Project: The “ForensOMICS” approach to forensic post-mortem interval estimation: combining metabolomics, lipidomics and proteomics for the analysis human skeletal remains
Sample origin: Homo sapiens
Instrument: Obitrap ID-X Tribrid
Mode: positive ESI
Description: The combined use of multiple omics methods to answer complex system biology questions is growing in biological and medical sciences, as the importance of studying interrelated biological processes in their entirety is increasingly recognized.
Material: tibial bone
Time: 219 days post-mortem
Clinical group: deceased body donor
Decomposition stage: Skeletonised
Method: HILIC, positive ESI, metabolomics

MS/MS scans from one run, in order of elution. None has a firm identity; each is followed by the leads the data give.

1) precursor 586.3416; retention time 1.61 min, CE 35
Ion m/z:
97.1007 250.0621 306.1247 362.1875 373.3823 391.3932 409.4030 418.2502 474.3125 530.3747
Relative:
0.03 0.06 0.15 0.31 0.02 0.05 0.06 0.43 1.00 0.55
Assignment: Best ion formula, uncertain: C24H53NNaO13+. This ion alone may not settle the call. The spectrum may be mixed.

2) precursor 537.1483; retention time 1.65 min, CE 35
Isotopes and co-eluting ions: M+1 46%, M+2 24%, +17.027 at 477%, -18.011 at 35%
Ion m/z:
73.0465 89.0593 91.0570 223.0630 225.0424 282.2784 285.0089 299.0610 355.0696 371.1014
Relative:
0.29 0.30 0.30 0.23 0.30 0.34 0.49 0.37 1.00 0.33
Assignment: Reads as siloxane background ion. (p = 0.95)

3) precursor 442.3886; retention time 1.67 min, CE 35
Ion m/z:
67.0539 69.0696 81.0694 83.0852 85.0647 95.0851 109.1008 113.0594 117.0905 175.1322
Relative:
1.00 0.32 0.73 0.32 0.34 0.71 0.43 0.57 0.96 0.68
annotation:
[C5H7+] [C5H9+] [C6H9+] [C6H11+] [C5H9O+] [C7H11+] [C8H13+] [C6H9O2+] [C6H13O2+] [C9H19O3+]
Assignment: Tentatively the lipid FA 26:2;O2 (C26H48O4, [M+NH4]+). (p = 0.53) The spectrum may be mixed.

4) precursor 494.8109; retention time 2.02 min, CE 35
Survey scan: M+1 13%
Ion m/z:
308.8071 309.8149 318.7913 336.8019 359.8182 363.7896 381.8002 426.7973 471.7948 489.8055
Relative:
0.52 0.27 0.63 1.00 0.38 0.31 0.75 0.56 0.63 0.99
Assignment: Reads as inorganic or metal-containing ion. (p = 0.80)

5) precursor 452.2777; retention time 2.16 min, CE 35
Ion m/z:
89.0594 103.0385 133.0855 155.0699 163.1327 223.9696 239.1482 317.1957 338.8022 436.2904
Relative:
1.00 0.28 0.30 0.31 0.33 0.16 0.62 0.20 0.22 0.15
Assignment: No annotation. The spectrum may be mixed.

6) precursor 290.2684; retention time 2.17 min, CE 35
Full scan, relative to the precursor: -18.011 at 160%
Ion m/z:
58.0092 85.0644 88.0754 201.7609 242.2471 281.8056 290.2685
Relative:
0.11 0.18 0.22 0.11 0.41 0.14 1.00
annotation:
- [C5H9O+] [C4H10NO+] - [C15H32NO+ (CH4O2 lost)] - [precursor]
Assignment: Best ion formula, uncertain: C16H36NO3+. (p = 0.85).
Structure candidates for C16H32O3 [M+NH4]+, most likely first: 16-hydroxypalmitic acid, O=C(O)CCCCCCCCCCCCCCCO: 0.25; not listed: 0.75

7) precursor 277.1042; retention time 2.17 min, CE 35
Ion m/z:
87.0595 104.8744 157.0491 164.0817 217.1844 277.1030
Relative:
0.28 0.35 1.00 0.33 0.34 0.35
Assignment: Ion formula C10H22KO6+; adduct and structure open. This ion alone may not settle the call.

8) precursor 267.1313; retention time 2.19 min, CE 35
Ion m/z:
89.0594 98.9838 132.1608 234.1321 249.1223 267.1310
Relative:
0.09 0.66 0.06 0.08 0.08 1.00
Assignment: Candidate ion formulas, none certain: C11H20N2NaO4+, score 0.09.

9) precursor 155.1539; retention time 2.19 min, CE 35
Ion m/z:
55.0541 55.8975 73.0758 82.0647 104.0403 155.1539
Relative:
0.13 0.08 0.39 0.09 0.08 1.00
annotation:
[C4H7+] - [C3H9N2+ (C6H10 lost)] [C5H8N+ (C4H11N lost)] - [precursor]
Assignment: Likely formula C9H18N2 ([M+H]+, ion C9H19N2+). Class: Organonitrogen compounds. (p = 0.78).
Structure candidates for C9H18N2 [M+H]+, most likely first: N-cyclohexyl-N-methylethanimidamide, CC(=N)N(C)C1CCCCC1: 0.08; N'-cyclohexyl-N,N-dimethylmethanimidamide, CN(C)C=NC1CCCCC1: 0.03; not listed: 0.89

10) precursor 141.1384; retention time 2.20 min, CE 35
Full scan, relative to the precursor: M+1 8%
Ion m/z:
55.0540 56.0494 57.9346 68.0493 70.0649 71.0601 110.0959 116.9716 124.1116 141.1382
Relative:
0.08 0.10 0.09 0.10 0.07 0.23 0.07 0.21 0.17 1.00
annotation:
[C4H7+ (C4H10N2 lost)] [C3H6N+ (C5H11N lost)] - [C4H6N+ (C4H11N lost)] [C4H8N+ (C4H9N lost)] [C3H7N2+ (C5H10 lost)] [C7H12N+ (CH5N lost)] - [C8H14N+ (NH3 lost)] [precursor]
Assignment: Likely formula C8H16N2 ([M+H]+, ion C8H17N2+). (p = 0.82)

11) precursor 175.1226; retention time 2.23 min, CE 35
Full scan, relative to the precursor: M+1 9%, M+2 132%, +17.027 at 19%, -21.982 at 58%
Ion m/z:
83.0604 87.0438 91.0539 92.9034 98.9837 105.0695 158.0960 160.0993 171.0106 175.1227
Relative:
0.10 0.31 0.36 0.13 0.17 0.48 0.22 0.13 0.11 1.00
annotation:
[C4H7N2+ (C7H8 lost)] - [C7H7+ (C4H8N2 lost)] - - [C8H9+ (C3H6N2 lost)] [C11H12N+ (NH3 lost)] [C10H12N2+•] - [precursor]
Assignment: Likely formula C11H14N2 ([M+H]+, ion C11H15N2+). (p = 0.70)

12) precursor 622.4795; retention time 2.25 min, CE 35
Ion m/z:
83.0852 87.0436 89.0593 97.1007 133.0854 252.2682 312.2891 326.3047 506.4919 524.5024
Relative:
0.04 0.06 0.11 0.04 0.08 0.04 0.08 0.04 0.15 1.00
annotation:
[C6H11+] [C4H7O2+] - - - [C17H34N+] [C19H38NO2+] - - [C33H66NO3+ (H3PO4 lost)]
Assignment: Likely formula C33H68NO7P ([M+H]+, ion C33H69NO7P+). (p = 0.78) The spectrum may be mixed.

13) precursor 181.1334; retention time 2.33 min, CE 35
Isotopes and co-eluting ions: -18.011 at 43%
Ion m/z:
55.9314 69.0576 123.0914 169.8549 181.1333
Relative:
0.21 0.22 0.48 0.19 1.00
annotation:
- - [C7H11N2+ (C3H6O lost)] - [precursor]
Assignment: Likely formula C10H16N2O ([M+H]+, ion C10H17N2O+). (p = 0.77)

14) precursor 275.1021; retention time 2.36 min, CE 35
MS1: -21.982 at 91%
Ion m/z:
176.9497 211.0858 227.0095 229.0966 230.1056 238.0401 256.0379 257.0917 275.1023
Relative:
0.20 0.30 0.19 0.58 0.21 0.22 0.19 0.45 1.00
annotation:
- [C13H11N2O+ (CH2O2 + H2O lost)] - [C13H13N2O2+ (CH2O2 lost)] - - - [C14H13N2O3+ (H2O lost)] [precursor]
Assignment: Best ion formula, uncertain: C14H15N2O4+. (p = 0.79).
Structure candidates for C14H14N2O4 [M+H]+, most likely first: 1,4,5,5a,6,9-hexahydrophenazine-1,6-dicarboxylic acid, O=C(O)C1C=CCC2=C1N=C1CC=CC(C(=O)O)C1N2: 0.12; not listed: 0.88

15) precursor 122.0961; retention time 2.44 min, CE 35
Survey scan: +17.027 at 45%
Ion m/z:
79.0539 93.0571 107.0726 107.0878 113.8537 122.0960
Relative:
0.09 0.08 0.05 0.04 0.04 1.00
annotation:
[C6H7+ (C2H5N lost)] [C6H7N+•] [C7H9N+•] - - [precursor]
Assignment: Likely formula C8H11N ([M+H]+, ion C8H12N+). (p = 0.86).
Structure candidates for C8H11N [M+H]+, most likely first: 5-Ethyl-2-methylpyridine, CCc1ccc(C)nc1: 0.38; 2,4,6-Trimethylpyridine, Cc1cc(C)nc(C)c1: 0.13; 2,5-Xylidine, Cc1ccc(C)c(N)c1: 0.09; not listed: 0.40

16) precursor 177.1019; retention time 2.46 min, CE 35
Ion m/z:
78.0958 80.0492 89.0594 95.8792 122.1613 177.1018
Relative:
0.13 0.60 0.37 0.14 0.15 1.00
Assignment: Likely formula C10H12N2O ([M+H]+, ion C10H13N2O+). The spectrum may be mixed.

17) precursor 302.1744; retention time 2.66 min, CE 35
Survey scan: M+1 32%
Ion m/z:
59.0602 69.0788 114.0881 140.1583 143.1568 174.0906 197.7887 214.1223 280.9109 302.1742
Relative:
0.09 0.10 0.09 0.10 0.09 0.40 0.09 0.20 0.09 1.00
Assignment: Best ion formula, uncertain: C18H24NO3+.

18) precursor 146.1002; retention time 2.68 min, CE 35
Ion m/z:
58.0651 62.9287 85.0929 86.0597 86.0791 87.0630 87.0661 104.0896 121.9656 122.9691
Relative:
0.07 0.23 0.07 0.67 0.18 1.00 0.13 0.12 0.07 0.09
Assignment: Neutral losses: C2H2O to 104.0896, C2H4O2 to 86.0791.

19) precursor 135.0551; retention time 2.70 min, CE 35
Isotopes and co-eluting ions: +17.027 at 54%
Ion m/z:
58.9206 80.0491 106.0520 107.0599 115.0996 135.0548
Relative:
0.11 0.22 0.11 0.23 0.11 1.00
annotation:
- [C5H6N+ (C2HNO lost)] [C6H6N2+•] [C6H7N2+ (CO lost)] - [precursor]
Assignment: Likely formula C7H6N2O ([M+H]+, ion C7H7N2O+). (p = 0.85)

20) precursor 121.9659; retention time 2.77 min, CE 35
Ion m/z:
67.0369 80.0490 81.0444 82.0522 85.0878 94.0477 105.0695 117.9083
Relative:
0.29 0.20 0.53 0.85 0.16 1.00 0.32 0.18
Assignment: No annotation. The spectrum may be mixed.

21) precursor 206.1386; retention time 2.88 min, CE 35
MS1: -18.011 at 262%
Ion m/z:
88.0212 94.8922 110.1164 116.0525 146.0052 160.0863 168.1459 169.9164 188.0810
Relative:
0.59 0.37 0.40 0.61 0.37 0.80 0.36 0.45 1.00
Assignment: Best ion formula, uncertain: C9H20NO4+. This scan alone may not settle the call. Some main peaks are unassigned, so the spectrum may be mixed.

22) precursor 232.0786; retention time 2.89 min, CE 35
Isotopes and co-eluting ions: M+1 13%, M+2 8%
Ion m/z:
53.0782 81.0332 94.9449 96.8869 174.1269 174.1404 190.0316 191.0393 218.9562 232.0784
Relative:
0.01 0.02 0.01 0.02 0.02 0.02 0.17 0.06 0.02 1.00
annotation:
- [C5H5O+] - - - - [C10H8NOS+ (C3H6 lost)] [C10H9NOS+•] - [precursor]
Assignment: Ion formula C13H14NOS+; adduct and structure open. This scan alone may not settle the call. (p = 0.97)

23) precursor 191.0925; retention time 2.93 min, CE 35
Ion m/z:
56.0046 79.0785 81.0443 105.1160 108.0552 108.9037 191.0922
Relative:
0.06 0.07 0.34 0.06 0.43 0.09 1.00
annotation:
- - [C4H5N2+] - [C5H6N3+ (C4H5NO lost)] - [precursor]
Assignment: Likely formula C9H10N4O ([M+H]+, ion C9H11N4O+). (p = 0.84)

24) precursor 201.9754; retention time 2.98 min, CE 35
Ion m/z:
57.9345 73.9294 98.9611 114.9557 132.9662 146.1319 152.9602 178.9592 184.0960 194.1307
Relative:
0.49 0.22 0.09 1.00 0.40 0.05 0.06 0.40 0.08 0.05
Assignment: Reads as inorganic or metal-containing ion. (p = 0.80)

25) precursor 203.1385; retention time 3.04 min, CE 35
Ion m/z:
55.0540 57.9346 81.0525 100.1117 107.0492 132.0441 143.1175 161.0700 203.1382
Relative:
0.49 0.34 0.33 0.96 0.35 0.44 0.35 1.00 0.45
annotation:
[C4H7+] - - [C6H14N+] [C7H7O+ (C2H12N2O2 lost)] - [C7H15N2O+ (C2H4O2 lost)] - [precursor]
Assignment: Likely formula C9H18N2O3 ([M+H]+, ion C9H19N2O3+). This scan alone may not settle the call. (p = 0.87) The spectrum may be mixed.

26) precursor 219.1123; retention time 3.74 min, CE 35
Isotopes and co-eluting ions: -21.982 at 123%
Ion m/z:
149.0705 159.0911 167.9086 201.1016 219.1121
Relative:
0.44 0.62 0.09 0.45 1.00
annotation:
[C8H9N2O+ (C4H6O lost)] [C10H11N2+ (C2H4O2 lost)] - [C12H13N2O+ (H2O lost)] [precursor]
Assignment: Likely formula C12H14N2O2 ([M+H]+, ion C12H15N2O2+). (p = 0.85)

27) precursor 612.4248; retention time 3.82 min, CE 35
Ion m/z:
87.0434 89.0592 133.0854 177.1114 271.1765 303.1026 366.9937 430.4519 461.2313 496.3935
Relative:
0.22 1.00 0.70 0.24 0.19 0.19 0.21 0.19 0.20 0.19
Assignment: Unknown. The spectrum may be mixed.

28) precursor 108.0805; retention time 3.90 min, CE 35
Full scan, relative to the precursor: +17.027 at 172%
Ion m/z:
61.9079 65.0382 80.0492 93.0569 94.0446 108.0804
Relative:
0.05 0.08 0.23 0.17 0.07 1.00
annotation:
- [C5H5+ (C2H5N lost)] [C5H6N+ (C2H4 lost)] [C6H7N+•] - [precursor]
Assignment: Likely formula C7H9N ([M+H]+, ion C7H10N+). (p = 0.86).
Structure candidates for C7H9N [M+H]+, most likely first: 3-ethylpyridine, CCc1cccnc1: 0.30; 4-Methylaniline, Cc1ccc(N)cc1: 0.15; 2-ethylpyridine, CCc1ccccn1: 0.09; not listed: 0.46

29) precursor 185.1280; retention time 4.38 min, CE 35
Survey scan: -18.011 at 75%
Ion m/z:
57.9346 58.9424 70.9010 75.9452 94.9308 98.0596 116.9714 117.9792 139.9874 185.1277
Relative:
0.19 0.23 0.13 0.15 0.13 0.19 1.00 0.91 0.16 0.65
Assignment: Best ion formula, uncertain: C9H17N2O2+. This ion alone may not settle the call. Some main peaks are unassigned, so the spectrum may be mixed.

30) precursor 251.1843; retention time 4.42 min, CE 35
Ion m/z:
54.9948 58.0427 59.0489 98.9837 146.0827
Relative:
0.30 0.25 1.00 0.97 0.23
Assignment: Best ion formula, uncertain: C12H27O5+. This scan alone may not settle the call. Some main peaks are unassigned, so the spectrum may be mixed.
